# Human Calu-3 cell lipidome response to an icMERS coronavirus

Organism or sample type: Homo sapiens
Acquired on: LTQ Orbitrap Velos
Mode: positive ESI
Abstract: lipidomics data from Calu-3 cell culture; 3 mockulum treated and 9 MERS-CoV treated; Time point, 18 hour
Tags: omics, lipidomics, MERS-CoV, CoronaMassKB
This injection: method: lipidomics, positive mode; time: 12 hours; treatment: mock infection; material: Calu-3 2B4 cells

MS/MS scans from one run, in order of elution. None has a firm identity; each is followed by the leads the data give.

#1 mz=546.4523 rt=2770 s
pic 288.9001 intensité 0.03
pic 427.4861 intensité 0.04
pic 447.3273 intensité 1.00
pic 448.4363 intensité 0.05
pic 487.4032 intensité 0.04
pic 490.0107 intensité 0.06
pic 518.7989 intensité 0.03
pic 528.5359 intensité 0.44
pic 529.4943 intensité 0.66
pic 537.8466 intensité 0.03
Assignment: Tentative composition C34H60NO4+. A better scan would help confirm this. Some main peaks are unassigned, so the spectrum may be mixed.

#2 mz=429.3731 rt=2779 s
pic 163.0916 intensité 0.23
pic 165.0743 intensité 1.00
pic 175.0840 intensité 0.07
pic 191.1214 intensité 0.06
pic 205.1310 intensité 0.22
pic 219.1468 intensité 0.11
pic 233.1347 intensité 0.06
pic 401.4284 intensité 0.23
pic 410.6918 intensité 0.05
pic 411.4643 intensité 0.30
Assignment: Composition C29H49O2+; not identified further. A better scan would help confirm this. Some main peaks are unassigned, so the spectrum may be mixed.

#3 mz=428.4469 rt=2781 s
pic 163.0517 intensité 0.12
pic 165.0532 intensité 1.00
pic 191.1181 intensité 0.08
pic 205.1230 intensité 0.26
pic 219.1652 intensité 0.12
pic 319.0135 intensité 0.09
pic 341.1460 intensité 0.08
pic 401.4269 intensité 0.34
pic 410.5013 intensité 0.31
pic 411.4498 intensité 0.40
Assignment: Composition C27H58NO2+; not identified further. A better scan would help confirm this.

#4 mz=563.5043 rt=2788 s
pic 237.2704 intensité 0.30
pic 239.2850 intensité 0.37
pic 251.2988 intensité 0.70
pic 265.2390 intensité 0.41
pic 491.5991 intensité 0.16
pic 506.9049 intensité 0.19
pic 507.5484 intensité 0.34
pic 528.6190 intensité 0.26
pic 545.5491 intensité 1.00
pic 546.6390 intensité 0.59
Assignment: Composition C36H67O4+; not identified further. A better scan would help confirm this. Some main peaks are unassigned, so the spectrum may be mixed.

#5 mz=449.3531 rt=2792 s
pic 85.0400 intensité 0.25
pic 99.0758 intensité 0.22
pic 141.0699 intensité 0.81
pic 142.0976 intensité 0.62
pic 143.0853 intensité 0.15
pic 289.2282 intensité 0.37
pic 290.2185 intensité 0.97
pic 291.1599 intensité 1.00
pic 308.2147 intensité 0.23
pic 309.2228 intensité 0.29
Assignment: Small ions: 143.0853 C11H11+, 142.0976 C6H12N3O+, 141.0699 C11H9+, 85.0400 C3H5N2O+.

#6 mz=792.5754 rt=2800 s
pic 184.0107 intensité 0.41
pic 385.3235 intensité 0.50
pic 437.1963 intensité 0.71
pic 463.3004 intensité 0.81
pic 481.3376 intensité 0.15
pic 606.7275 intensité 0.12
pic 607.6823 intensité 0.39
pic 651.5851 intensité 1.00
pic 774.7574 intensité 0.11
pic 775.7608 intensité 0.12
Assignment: Tentative composition C42H83NO10P+.

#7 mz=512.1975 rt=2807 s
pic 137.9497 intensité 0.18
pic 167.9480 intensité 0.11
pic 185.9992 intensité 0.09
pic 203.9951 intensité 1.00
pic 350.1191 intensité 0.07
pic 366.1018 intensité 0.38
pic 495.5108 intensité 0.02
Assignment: Composition C20H34NO14+; not identified further. A better scan would help confirm this. Some main peaks are unassigned, so the spectrum may be mixed.

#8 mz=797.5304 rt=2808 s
pic 120.9664 intensité 0.26
pic 184.0738 intensité 0.03
pic 195.0033 intensité 0.05 (C3H9NaO6P+)
pic 339.2900 intensité 1.00 (C21H39O3+)
pic 361.2722 intensité 0.12 (C21H38NaO3+)
pic 441.2387 intensité 0.02
pic 459.2495 intensité 0.60 (C21H41NaO7P+)
Assignment: Tentative composition C42H79NaO10P+.

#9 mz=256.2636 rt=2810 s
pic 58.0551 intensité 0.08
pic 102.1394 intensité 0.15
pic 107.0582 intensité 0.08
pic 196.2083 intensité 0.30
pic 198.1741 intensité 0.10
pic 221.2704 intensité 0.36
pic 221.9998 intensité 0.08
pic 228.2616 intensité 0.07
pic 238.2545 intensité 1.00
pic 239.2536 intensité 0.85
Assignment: Tentative composition C16H34NO+.

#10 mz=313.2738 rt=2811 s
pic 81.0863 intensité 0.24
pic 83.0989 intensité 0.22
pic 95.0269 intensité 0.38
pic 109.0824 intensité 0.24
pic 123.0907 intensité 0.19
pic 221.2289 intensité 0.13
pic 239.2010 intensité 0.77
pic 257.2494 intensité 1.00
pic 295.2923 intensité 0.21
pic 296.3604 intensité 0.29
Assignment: Tentative composition C19H37O3+.

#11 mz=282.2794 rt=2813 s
pic 95.0854 intensité 0.08 (C7H11+)
pic 97.1011 intensité 0.13 (C7H13+)
pic 111.1169 intensité 0.10 (C8H15+)
pic 114.0914 intensité 0.10 (C6H12NO+)
pic 128.1073 intensité 0.09 (C7H14NO+)
pic 135.1172 intensité 0.12 (C10H15+)
pic 149.1328 intensité 0.11 (C11H17+)
pic 247.2426 intensité 0.35 (C18H31+ loss of H2O + NH3)
pic 265.2531 intensité 0.32 (C18H33O+ loss of NH3)
pic 282.2798 intensité 1.00 (C18H36NO+ (precursor))
Assignment: Tentatively the lipid FA 18:1 amide (C18H35NO, [M+H]+).

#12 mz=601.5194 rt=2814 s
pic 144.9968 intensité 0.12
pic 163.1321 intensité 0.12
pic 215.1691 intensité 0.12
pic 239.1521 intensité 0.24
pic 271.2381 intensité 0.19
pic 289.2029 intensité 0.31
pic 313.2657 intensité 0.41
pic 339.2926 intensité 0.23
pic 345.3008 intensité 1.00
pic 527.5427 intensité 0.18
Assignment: Tentative composition C39H69O4+.

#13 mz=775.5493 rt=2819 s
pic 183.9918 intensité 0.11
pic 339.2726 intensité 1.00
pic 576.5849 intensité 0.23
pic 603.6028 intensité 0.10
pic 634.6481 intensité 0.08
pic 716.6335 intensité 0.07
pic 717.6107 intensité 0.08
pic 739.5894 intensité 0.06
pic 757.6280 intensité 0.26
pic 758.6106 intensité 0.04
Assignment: Tentative composition C42H80O10P+. A better scan would help confirm this. Some main peaks are unassigned, so the spectrum may be mixed.

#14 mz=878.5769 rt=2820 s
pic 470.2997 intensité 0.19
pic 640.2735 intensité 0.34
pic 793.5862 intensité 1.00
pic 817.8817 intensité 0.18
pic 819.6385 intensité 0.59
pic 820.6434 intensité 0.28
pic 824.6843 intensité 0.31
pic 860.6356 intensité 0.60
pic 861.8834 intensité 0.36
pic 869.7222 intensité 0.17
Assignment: Composition C45H85NO13P+; not identified further. This ion alone may not settle the call. Some main peaks are unassigned, so the spectrum may be mixed.

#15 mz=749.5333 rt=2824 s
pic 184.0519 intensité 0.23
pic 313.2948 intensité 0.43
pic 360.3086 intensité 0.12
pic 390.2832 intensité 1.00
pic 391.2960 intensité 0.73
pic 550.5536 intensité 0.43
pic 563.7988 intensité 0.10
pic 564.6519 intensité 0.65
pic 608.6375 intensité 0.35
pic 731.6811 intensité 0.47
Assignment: Tentative composition C40H78O10P+. A better scan would help confirm this. Some main peaks are unassigned, so the spectrum may be mixed.
